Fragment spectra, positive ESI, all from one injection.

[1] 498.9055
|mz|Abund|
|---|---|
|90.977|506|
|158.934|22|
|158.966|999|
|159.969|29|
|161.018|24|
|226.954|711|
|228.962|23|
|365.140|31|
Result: Likely salt cluster ion: C7H3O10F6Na6+. Estimated probability 0.96. Retention 11.7 min.

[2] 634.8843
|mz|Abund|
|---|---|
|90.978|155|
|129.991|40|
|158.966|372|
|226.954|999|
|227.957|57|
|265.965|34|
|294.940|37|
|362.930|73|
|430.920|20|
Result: Likely inorganic or metal-containing ion. Estimated probability 0.80. Retention 11.5 min.

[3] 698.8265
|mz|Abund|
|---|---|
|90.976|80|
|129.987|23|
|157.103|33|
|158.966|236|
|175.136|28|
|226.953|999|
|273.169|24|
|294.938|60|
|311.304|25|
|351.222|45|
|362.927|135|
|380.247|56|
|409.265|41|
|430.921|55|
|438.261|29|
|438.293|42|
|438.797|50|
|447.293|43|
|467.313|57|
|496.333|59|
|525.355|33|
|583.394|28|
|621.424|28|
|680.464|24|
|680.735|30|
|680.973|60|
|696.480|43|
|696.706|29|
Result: Likely inorganic or metal-containing ion. Estimated probability 0.80. Retention 12.0 min.

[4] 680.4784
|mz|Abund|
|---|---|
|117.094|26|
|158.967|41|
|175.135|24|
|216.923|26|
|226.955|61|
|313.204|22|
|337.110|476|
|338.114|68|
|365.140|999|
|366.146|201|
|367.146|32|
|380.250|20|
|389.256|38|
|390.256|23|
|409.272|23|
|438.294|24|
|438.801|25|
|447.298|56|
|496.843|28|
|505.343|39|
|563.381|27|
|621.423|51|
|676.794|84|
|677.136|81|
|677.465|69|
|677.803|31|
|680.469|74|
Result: Tentative composition C42H67NO4P+. This ion alone may not settle the call. Retention 11.3 min.

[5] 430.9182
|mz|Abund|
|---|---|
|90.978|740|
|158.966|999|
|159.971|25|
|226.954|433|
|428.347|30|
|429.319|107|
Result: Likely salt cluster ion: C6H6O12Na7+. Estimated probability 0.84. Retention 11.4 min.

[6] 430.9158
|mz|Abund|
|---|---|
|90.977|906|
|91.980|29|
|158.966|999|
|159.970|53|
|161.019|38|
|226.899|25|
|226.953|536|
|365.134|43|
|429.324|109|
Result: Likely inorganic or metal-containing ion. Estimated probability 0.80. Retention 11.9 min.

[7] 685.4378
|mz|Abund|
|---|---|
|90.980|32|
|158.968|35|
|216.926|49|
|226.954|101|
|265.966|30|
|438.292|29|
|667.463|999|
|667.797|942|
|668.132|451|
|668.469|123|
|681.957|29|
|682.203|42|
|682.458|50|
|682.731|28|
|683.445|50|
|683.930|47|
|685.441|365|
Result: Tentative composition C42H63NaO4P+. This ion alone may not settle the call. Much of the strong signal is not assigned to this ion. Retention 11.4 min.

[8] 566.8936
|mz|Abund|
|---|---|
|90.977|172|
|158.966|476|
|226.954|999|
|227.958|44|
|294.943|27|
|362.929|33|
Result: Likely inorganic or metal-containing ion. Estimated probability 0.80. Retention 11.6 min.

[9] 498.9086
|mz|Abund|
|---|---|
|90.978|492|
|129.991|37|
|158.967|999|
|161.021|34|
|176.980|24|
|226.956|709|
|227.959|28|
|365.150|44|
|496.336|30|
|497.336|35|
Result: Likely inorganic or metal-containing ion. Estimated probability 0.80. Retention 11.1 min.

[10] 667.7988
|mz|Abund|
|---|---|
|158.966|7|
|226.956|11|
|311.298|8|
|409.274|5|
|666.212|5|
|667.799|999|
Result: Likely inorganic or metal-containing ion. A better scan would help confirm this. Estimated probability 0.72. Retention 11.3 min.

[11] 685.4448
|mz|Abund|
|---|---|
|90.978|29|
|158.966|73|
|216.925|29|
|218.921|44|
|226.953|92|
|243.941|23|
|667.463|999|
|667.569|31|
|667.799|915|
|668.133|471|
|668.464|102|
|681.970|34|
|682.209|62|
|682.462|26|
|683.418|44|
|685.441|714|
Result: Tentative composition C42H63NaO4P+. This ion alone may not settle the call. Much of the strong signal is not assigned to this ion. Retention 11.4 min.

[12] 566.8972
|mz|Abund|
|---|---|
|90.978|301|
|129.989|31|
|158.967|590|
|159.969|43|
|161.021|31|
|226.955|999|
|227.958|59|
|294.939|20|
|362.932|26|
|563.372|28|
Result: Likely inorganic or metal-containing ion. Estimated probability 0.80. Retention 11.0 min.

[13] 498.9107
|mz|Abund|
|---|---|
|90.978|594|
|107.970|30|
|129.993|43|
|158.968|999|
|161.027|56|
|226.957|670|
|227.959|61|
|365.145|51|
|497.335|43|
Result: Likely inorganic or metal-containing ion. Estimated probability 0.80. Retention 10.6 min.

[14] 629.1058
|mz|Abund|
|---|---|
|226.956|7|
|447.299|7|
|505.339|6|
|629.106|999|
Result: Likely inorganic or metal-containing ion. A better scan would help confirm this. Estimated probability 0.77. Retention 10.8 min.

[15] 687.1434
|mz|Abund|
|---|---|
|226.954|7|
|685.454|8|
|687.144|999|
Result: Likely inorganic or metal-containing ion. A better scan would help confirm this. Estimated probability 0.77. Retention 11.6 min.

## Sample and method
Species: Homo sapiens
Acquired on: impact
Preparation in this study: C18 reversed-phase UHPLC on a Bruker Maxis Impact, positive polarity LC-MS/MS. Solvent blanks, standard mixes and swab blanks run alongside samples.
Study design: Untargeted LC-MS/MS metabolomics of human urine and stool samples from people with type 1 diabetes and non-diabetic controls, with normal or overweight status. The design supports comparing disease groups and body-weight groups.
Sample metadata: method: C18 RP-UHPLC, positive mode, Bruker Maxis Impact; material: Urine
Project: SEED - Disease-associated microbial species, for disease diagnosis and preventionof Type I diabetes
